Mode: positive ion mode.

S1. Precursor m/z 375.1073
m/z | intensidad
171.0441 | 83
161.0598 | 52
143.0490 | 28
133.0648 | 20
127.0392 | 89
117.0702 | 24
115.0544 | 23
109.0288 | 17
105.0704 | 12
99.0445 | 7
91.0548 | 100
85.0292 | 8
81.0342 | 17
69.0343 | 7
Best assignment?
Formula candidates: C19H19O8+ (score 0.89, explains 83%). If right, neutral C19H18O8, [M+H]+. Under C19H19O8+: peaks explained: 171.0441 C11H7O2+, 161.0598 C10H9O2+, 143.0490 C10H7O+, 133.0648 C9H9O+, 127.0392 C6H7O3+, 117.0702 C9H9+, 115.0544 C9H7+, 109.0288 C6H5O2+, 105.0704 C8H9+, 99.0445 C5H7O2+, 91.0548 C7H7+, 85.0292 C4H5O2+, 81.0342 C5H5O+, 69.0343 C4H5O+. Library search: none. Collision energy 27.5.

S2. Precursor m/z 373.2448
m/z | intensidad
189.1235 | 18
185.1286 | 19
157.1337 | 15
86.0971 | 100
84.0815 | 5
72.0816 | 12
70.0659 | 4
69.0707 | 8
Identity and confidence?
Tentatively CCC(C)C(NC(=O)C(C)NC(=O)C(N)C(C)C)C(=O)NC(C)C(=O)O or a related isomer (C17H32N4O5, [M+H]+). Class: Polypeptides. Collision energy 27.5.
Fragment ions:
  69.0707 = C5H9+
  72.0816 = C4H10N+
  84.0815 = C5H10N+
  86.0971 = C5H12N+
  157.1337 = C8H17N2O+
  185.1286 = C9H17N2O2+ (C8H16N2O3 lost)
  189.1235 = C8H17N2O3+ (C9H16N2O2 lost)

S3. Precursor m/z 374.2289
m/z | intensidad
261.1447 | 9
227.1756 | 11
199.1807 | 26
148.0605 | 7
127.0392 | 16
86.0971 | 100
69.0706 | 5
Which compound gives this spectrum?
Tentatively Ile-Ile-Glu, CCC(C)C(N)C(=O)NC(C(=O)NC(CCC(=O)O)C(=O)O)C(C)CC or a related isomer (C17H31N3O6, [M+H]+). Collision energy 27.5.
Ranked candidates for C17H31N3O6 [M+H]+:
  Ile-Ile-Glu, CCC(C)C(N)C(=O)NC(C(=O)NC(CCC(=O)O)C(=O)O)C(C)CC, p=0.16
  Leu-Leu-Glu, CC(C)CC(N)C(=O)NC(CC(C)C)C(=O)NC(CCC(=O)O)C(=O)O, p=0.10
  Ile-Leu-Glu, CCC(C)C(N)C(=O)NC(CC(C)C)C(=O)NC(CCC(=O)O)C(=O)O, p=0.07
  Leu-Ile-Glu, CCC(C)C(NC(=O)C(N)CC(C)C)C(=O)NC(CCC(=O)O)C(=O)O, p=0.05
  other, p=0.62
Fragment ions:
  69.0706 = C5H9+
  86.0971 = C5H12N+
  127.0392 = C6H7O3+
  148.0605 = C5H10NO4+
  199.1807 = C11H23N2O+ (C6H9NO5 lost)
  227.1756 = C12H23N2O2+ (C5H9NO4 lost)
  261.1447 = C11H21N2O5+ (C6H11NO lost)

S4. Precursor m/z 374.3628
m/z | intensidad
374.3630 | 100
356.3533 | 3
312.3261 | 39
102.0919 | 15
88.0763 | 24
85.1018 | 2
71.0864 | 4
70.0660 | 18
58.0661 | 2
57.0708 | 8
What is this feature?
Tentatively 2-[hexadecyl-[2-(2-hydroxyethoxy)ethyl]amino]ethanol, CCCCCCCCCCCCCCCCN(CCO)CCOCCO or a related isomer (C22H47NO3, [M+H]+). Collision energy 27.5.
Ranked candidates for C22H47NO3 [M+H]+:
  2-[hexadecyl-[2-(2-hydroxyethoxy)ethyl]amino]ethanol, CCCCCCCCCCCCCCCCN(CCO)CCOCCO, p=0.61
  other, p=0.39
Fragment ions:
  57.0708 = C4H9+
  58.0661 = C3H8N+
  70.0660 = C4H8N+
  71.0864 = C5H11+
  85.1018 = C6H13+
  88.0763 = C4H10NO+
  102.0919 = C5H12NO+
  312.3261 = C20H42NO+ (C2H6O2 lost)
  356.3533 = C22H46NO2+ (H2O lost)
  374.3630 = C22H48NO3+ precursor

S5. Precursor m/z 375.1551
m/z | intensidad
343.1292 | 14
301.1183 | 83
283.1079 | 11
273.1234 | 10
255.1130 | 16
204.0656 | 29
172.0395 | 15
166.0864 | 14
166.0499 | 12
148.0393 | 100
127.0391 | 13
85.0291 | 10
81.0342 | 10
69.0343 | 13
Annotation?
Likely formula C19H22N2O6 ([M+H]+, ion C19H23N2O6+). Collision energy 27.5.
Fragment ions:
  69.0343 = C4H5O+
  81.0342 = C5H5O+
  85.0291 = C4H5O2+
  127.0391 = C6H7O3+
  148.0393 = C8H6NO2+
  166.0499 = C8H8NO3+
  166.0864 = C9H12NO2+
  172.0395 = C10H6NO2+
  204.0656 = C11H10NO3+ (C8H13NO3 lost)
  255.1130 = C15H15N2O2+ (C4H8O4 lost)
  273.1234 = C15H17N2O3+ (C4H6O3 lost)
  283.1079 = C16H15N2O3+ (C3H8O3 lost)
  301.1183 = C16H17N2O4+ (C3H6O2 lost)
  343.1292 = C18H19N2O5+ (CH4O lost)

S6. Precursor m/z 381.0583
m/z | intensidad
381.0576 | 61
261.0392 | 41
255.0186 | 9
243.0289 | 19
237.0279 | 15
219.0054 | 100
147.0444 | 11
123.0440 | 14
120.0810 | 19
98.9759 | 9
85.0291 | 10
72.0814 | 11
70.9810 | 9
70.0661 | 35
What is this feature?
Mass differences fit C6H10O5 to 219.0054. Small ions: 123.0440 C7H7O2+, 120.0810 C8H10N+, 85.0291 C4H5O2+, 72.0814 C4H10N+. Often a marker: 120.0810 (phenylalanine immonium); isomers are possible. No confident formula. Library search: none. Collision energy 27.5.

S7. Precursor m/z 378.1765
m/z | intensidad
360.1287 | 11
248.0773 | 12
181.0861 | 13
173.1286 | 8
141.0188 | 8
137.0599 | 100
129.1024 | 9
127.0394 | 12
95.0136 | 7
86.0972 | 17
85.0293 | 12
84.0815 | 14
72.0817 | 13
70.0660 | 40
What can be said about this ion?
Tentative composition C16H28NO9+. Collision energy 27.5.
Fragment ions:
  85.0293 = C4H5O2+
  95.0136 = C5H3O2+
  127.0394 = C6H7O3+
  137.0599 = C8H9O2+
  141.0188 = C6H5O4+
  181.0861 = C10H13O3+ (C6H15NO6 lost)
  248.0773 = C9H14NO7+ (C7H14O2 lost)

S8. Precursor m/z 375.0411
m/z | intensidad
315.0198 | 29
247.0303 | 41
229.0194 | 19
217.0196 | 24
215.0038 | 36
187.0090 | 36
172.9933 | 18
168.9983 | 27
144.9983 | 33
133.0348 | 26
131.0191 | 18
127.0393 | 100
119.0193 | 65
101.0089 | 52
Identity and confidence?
Mass differences fit C2H4O2 to 315.0198. Small ions: 127.0393 C6H7O3+. No confident formula. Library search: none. Collision energy 27.5.

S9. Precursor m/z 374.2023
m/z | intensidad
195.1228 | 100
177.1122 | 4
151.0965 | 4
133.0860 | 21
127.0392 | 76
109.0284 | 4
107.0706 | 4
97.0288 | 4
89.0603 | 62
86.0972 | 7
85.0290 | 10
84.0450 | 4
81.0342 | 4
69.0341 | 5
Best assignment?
Tentatively OCCOCCOCCOCCOC1OC(CO)C(O)C(O)C1O or a related isomer (C14H28O10, [M+NH4]+). Class: Organooxygen compounds. Collision energy 27.5.
Ranked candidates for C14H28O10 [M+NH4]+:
  OCCOCCOCCOCCOC1OC(CO)C(O)C(O)C1O, p=0.58
  other, p=0.42
Fragment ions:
  69.0341 = C4H5O+
  85.0290 = C4H5O2+
  89.0603 = C4H9O2+
  97.0288 = C5H5O2+
  107.0706 = C4H11O3+
  127.0392 = C6H7O3+
  133.0860 = C6H13O3+
  177.1122 = C8H17O4+ (C6H15NO6 lost)
  195.1228 = C8H19O5+ (C6H13NO5 lost)

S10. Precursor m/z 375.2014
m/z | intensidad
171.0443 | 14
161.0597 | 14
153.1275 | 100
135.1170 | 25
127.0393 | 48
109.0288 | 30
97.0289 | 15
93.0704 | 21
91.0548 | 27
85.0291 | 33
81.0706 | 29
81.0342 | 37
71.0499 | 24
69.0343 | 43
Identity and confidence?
Likely formula C18H30O8 ([M+H]+, ion C18H31O8+). Collision energy 27.5.
Fragment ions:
  69.0343 = C4H5O+
  71.0499 = C4H7O+
  81.0342 = C5H5O+
  81.0706 = C6H9+
  85.0291 = C4H5O2+
  91.0548 = C7H7+
  93.0704 = C7H9+
  97.0289 = C5H5O2+
  109.0288 = C6H5O2+
  127.0393 = C6H7O3+
  135.1170 = C10H15+
  153.1275 = C10H17O+
  161.0597 = C10H9O2+
  171.0443 = C11H7O2+

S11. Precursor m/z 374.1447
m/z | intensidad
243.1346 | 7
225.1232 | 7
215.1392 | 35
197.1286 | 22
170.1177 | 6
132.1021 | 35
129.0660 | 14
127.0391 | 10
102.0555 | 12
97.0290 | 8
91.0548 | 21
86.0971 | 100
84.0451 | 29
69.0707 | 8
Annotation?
Small ions: 170.1177 C9H16NO2+, 132.1021 C6H14NO2+, 129.0660 C5H9N2O2+, 127.0391 C6H7O3+, 102.0555 C4H8NO2+, 97.0290 C5H5O2+, 91.0548 C7H7+, 86.0971 C5H12N+, 84.0451 C4H6NO+. Often a marker: 91.0548 (benzyl or tropylium), 86.0971 (leucine or isoleucine immonium), 84.0451 (glutamate or glutamine fragment); isomers are possible. No confident formula. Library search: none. Collision energy 27.5.

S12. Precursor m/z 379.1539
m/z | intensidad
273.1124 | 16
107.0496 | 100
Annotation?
Likely formula C23H22O5 ([M+H]+, ion C23H23O5+). Collision energy 27.5.
Fragment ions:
  107.0496 = C7H7O+
  273.1124 = C16H17O4+ (C7H6O lost)

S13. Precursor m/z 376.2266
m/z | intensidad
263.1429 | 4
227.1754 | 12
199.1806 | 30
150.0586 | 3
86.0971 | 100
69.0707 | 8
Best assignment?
Tentatively Leu-Ile-Met, CCC(C)C(NC(=O)C(N)CC(C)C)C(=O)NC(CCSC)C(=O)O or a related isomer (C17H33N3O4S, [M+H]+). Collision energy 27.5.
Fragment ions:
  69.0707 = C5H9+
  86.0971 = C5H12N+
  199.1806 = C11H23N2O+ (C6H11NO3S lost)
  227.1754 = C12H23N2O2+ (C5H11NO2S lost)
  263.1429 = C11H23N2O3S+ (C6H11NO lost)

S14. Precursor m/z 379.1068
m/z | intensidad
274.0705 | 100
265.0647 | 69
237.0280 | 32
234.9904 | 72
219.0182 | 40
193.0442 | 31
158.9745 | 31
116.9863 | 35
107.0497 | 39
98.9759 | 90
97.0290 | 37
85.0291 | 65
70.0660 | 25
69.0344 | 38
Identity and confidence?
Small ions: 107.0497 C7H7O+, 97.0290 C5H5O2+, 85.0291 C4H5O2+. No confident formula. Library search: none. Collision energy 27.5.

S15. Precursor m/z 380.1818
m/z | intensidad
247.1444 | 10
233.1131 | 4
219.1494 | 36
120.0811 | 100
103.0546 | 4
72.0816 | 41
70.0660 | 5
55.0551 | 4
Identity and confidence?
Tentatively Val-Phe-Asp, CC(C)C(N)C(=O)NC(Cc1ccccc1)C(=O)NC(CC(=O)O)C(=O)O or a related isomer (C18H25N3O6, [M+H]+). Class: Polypeptides. Collision energy 27.5.
Ranked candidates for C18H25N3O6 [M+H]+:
  Val-Phe-Asp, CC(C)C(N)C(=O)NC(Cc1ccccc1)C(=O)NC(CC(=O)O)C(=O)O, p=0.64
  other, p=0.36
Fragment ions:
  70.0660 = C4H8N+
  72.0816 = C4H10N+
  120.0811 = C8H10N+
  219.1494 = C13H19N2O+ (C5H7NO5 lost)
  247.1444 = C14H19N2O2+ (C4H7NO4 lost)

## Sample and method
Species named by the depositors: Arundina graminifolia
MS platform: Q Exactive
Dataset: Reference metabolome of Arundina graminifolia, several tissues, redundant spectra removed
